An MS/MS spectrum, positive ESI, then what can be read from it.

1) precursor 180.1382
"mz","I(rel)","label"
"58.066","10",""
"60.081","263","C3H10N+ (C8H8O lost)"
"79.054","23","C6H7+ (C5H11NO lost)"
"82.014","39",""
"94.065","7",""
"100.024","269",""
"103.054","41","C8H7+ (C3H11NO lost)"
"118.035","136",""
"121.065","137","C8H9O+ (C3H9N lost)"
"121.089","61","C8H11N+•"
"156.965","9",""
"163.076","8",""
"174.976","12",""
"180.138","1000","precursor"
Best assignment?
The ion is C11H18NO+. Confidence 1.00. It comes off at 0.6 min.
Candidates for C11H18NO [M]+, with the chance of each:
(2-hydroxy-2-phenylethyl)-trimethylazanium, C[N+](C)(C)CC(O)c1ccccc1, p=43%
none of these, p=57%

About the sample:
Source given for the study: environmental samples
Acquired on: Q Exactive
Preparation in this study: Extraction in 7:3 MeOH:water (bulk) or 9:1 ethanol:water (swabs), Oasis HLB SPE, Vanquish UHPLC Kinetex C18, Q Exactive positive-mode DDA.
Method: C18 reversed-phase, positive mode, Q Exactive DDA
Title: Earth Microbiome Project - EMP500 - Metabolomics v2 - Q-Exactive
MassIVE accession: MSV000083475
